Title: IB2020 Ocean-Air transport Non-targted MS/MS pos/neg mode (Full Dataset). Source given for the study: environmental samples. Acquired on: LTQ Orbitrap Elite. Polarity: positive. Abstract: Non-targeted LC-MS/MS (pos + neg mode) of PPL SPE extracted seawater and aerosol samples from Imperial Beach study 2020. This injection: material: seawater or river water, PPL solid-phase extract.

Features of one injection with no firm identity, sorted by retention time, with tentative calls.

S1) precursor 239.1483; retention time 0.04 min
52.9882 4
89.0589 100 [C4H9O2+]
107.0354 4
112.0507 4
133.0850 76 [C6H13O3+]
139.8883 4
151.0744 5 [C9H11O2+]
151.0959 8 [C6H15O4+]
152.0208 5
153.9605 5
179.1048 7
181.0518 4
189.1682 5
193.0842 7
193.1211 5
195.1223 7 [C8H19O5+]
197.1584 4
221.1143 4
239.1452 20 [C10H23O6+ precursor]
ID: Tentatively pentaethylene glycol, OCCOCCOCCOCCOCCO (C10H22O6, [M+H]+). Estimated probability 0.59.
Structure candidates for C10H22O6 [M+H]+, most likely first: pentaethylene glycol, OCCOCCOCCOCCOCCO (0.59) | other (0.41)

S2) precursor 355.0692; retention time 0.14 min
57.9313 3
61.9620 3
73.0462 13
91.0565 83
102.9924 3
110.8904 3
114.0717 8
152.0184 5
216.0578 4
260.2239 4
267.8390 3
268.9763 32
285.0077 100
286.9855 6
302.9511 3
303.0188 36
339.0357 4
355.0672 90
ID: Reads as siloxane background ion. Estimated probability 0.95.

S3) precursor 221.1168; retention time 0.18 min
56.9280 2
59.9530 2
60.0580 2
111.0160 3
121.8473 3
133.0996 5 [C10H13+]
147.0788 3 [C10H11O+]
147.8987 3
161.0590 3 [C10H9O2+]
161.0946 9 [C11H13O+]
165.0535 19 [C9H9O3+]
165.0896 3 [C10H13O2+]
175.0739 4 [C11H11O2+]
175.1098 9 [C12H15O+]
179.1053 17 [C11H15O2+]
185.0218 3
193.0840 7 [C11H13O3+]
193.1203 6 [C12H17O2+]
203.0675 5
203.1047 6 [C13H15O2+]
221.1154 100 [C13H17O3+ precursor]
ID: Ion C13H17O3+, likely [M+H]+ of C13H16O3; structure open. Estimated probability 0.77.

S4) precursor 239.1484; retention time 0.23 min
89.0588 100 [C4H9O2+]
100.0980 5
107.0698 9 [C4H11O3+]
109.9091 4
133.0850 65 [C6H13O3+]
179.1065 5
193.0855 7
195.1241 5
205.7821 5
221.1541 5
239.1458 22 [C10H23O6+ precursor]
ID: Tentatively pentaethylene glycol, OCCOCCOCCOCCOCCO (C10H22O6, [M+H]+). Likely class: Organooxygen compounds. Estimated probability 0.60.
Structure candidates for C10H22O6 [M+H]+, most likely first: pentaethylene glycol, OCCOCCOCCOCCOCCO (0.60) | other (0.40)

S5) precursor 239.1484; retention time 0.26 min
89.0589 100 [C4H9O2+]
100.0102 4
133.0851 67 [C6H13O3+]
134.0913 4
157.9960 5
172.0966 5
177.1111 5 [C8H17O4+]
179.0702 5
179.1045 4
183.1153 4
195.1214 9 [C8H19O5+]
221.1151 4
239.1448 22 [C10H23O6+ precursor]
ID: Tentatively pentaethylene glycol, OCCOCCOCCOCCOCCO (C10H22O6, [M+H]+). Estimated probability 0.60.
Structure candidates for C10H22O6 [M+H]+, most likely first: pentaethylene glycol, OCCOCCOCCOCCOCCO (0.60) | other (0.40)

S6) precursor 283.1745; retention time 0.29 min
84.8765 6
89.0589 100 [C4H9O2+]
108.1066 10
119.0974 6
133.0850 69 [C6H13O3+]
134.8574 7
135.9087 7
147.0071 7
177.1119 13 [C8H17O4+]
211.9236 6
241.9942 7
265.1184 7
283.1703 27 [C12H27O7+ precursor]
ID: [M+H]+ of C12H26O7; probably Hexaethylene glycol, OCCOCCOCCOCCOCCOCCO or a near isomer. Likely class: Organooxygen compounds. Estimated probability 0.79.
Structure candidates for C12H26O7 [M+H]+, most likely first: Hexaethylene glycol, OCCOCCOCCOCCOCCOCCO (0.43) | other (0.57)

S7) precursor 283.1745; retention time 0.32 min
81.8921 5
89.0589 100 [C4H9O2+]
95.9447 6
130.0725 6
133.0849 82 [C6H13O3+]
156.8534 5
165.0740 5 [C6H13O5+]
177.1110 14 [C8H17O4+]
196.0156 6
196.0318 6
239.1450 6
ID: [M+H]+ of C12H26O7; probably Hexaethylene glycol, OCCOCCOCCOCCOCCOCCO or a near isomer. Estimated probability 0.79.
Structure candidates for C12H26O7 [M+H]+, most likely first: Hexaethylene glycol, OCCOCCOCCOCCOCCOCCO (0.44) | other (0.56)

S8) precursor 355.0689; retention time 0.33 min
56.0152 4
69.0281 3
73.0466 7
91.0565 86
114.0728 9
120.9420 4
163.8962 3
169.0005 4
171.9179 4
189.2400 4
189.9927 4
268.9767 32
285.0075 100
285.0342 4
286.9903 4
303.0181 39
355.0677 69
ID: Reads as siloxane background ion. Estimated probability 0.95.

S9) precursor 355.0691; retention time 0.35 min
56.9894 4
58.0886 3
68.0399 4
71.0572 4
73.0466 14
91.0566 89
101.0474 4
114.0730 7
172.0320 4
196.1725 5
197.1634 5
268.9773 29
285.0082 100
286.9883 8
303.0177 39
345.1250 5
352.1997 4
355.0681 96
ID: Reads as siloxane background ion. Estimated probability 0.95.

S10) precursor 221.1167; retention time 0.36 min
56.0764 3
58.8999 2
70.9016 3
110.9480 3
137.0585 5 [C8H9O2+]
147.0791 5 [C10H11O+]
152.0203 3
155.8763 3
161.0582 4 [C10H9O2+]
161.0950 8 [C11H13O+]
165.0534 17 [C9H9O3+]
175.0735 6 [C11H11O2+]
175.1102 8 [C12H15O+]
175.1472 5
179.1050 15 [C11H15O2+]
193.0843 6 [C11H13O3+]
193.1580 3
203.0683 7
203.1046 9 [C13H15O2+]
203.1416 4
221.1148 100 [C13H17O3+ precursor]
ID: Ion C13H17O3+, likely [M+H]+ of C13H16O3; structure open. Estimated probability 0.75.

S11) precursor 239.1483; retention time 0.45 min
60.0317 5
70.9259 5
79.0972 5
89.0589 100 [C4H9O2+]
90.9461 5
101.0241 5
102.0092 6
107.0690 5 [C4H11O3+]
109.9120 5
110.1122 5
131.0461 5
133.0850 67 [C6H13O3+]
151.0265 5
151.1110 5
172.7984 6
177.1097 9
179.1047 9
193.0834 10
217.9465 5
ID: Tentatively pentaethylene glycol, OCCOCCOCCOCCOCCO (C10H22O6, [M+H]+). Estimated probability 0.68.
Structure candidates for C10H22O6 [M+H]+, most likely first: pentaethylene glycol, OCCOCCOCCOCCOCCO (0.68) | other (0.32)

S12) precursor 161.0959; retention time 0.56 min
50.9717 2
67.0141 2
98.9969 3
118.1455 3
133.0640 4 [C9H9O+]
133.1003 8 [C10H13+]
146.0714 3 [C10H10O+•]
161.0950 100 [C11H13O+ precursor]
ID: Ion formula probably C11H13O+. Estimated probability 0.88.
Structure candidates for C11H12O [M+H]+, most likely first: 3-ethyl-6H-cyclohepta[b]furan, CCc1coc2c1C=CCC=C2 (0.42) | 7-methyl-1-methylidene-5,6-dihydro-4H-inden-2-one, C=C1C(=O)C=C2CCCC(C)=C12 (0.07) | 2-propan-2-yl-6aH-pentalen-1-one, CC(C)C1=CC2=CC=CC2C1=O (0.06) | other (0.45)

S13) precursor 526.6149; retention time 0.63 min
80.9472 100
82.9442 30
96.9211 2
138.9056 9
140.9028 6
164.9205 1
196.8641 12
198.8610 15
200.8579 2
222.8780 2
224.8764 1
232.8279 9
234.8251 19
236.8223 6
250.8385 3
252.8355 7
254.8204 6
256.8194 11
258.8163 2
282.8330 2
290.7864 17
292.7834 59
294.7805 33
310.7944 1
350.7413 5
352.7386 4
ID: Reads as inorganic or metal-containing ion. Estimated probability 0.80.

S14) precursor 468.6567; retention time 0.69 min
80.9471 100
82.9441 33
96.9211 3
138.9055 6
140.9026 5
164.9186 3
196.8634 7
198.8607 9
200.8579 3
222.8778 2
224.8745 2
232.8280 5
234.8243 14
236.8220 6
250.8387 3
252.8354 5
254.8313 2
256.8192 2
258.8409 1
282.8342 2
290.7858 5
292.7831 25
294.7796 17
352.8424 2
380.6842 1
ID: Reads as inorganic or metal-containing ion. Estimated probability 0.80.

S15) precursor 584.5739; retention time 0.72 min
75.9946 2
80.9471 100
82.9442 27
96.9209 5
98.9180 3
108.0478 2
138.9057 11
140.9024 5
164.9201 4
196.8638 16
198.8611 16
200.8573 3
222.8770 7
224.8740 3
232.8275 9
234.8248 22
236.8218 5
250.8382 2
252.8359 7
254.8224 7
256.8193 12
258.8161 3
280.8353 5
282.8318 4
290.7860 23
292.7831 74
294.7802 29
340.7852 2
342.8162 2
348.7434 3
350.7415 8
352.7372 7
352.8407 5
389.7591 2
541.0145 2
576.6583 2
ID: Reads as inorganic or metal-containing ion. Estimated probability 0.80.

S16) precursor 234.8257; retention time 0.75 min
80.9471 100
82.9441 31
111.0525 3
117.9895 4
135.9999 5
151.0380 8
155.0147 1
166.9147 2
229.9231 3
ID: Reads as inorganic or metal-containing ion. Estimated probability 0.80.
